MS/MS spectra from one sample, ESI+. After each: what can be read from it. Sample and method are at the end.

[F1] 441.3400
441.3359:999[C29H45O3+ (precursor)] 219.1735:253[C15H23O+] 109.1004:236[C8H13+] 423.3269:227[C29H43O2+ (H2O lost)] 439.3592:161 303.1938:83 424.3235:65 331.2262:62[C21H31O3+] 345.2394:60 425.3368:57 191.1804:56 325.2212:55 313.2156:55[C21H29O2+] 285.1864:55 339.2341:48 189.1647:47[C14H21+] 123.1165:46 421.3470:40 424.3669:40 137.1326:39[C10H17+] 133.1004:38[C10H13+] 95.0856:36[C7H11+]
Best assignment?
Likely formula C29H44O3 ([M+H]+, ion C29H45O3+). tR 7.0 min.

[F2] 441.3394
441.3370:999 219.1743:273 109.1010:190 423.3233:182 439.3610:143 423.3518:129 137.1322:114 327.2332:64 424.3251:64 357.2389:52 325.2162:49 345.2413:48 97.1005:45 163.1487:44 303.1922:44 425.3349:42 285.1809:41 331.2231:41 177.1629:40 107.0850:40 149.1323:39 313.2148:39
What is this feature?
Likely formula C29H44O3 ([M+H]+, ion C29H45O3+). tR 7.0 min.

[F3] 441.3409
441.3361:999[C29H45O3+ (precursor)] 219.1741:267[C15H23O+] 109.1009:235[C8H13+] 423.3258:195[C29H43O2+ (H2O lost)] 439.3580:116 191.1814:69 137.1339:63 425.3452:63 424.3218:52 303.1924:50 147.1147:47 261.1462:44 95.0853:42[C7H11+] 325.2121:38 107.0846:38[C8H11+] 123.1163:37 189.1654:33 371.2565:32[C24H35O3+ (C5H10 lost)] 299.2095:32 301.2241:32 331.2327:32 405.3118:31
Which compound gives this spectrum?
Likely formula C29H44O3 ([M+H]+, ion C29H45O3+). tR 7.0 min.

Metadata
Organism: Euphorbia hyssopifolia
Instrument: Maxis II q-TOF
Preparation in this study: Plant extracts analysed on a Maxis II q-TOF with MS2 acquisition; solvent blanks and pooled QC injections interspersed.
Material: stem
Study: Various plant parts
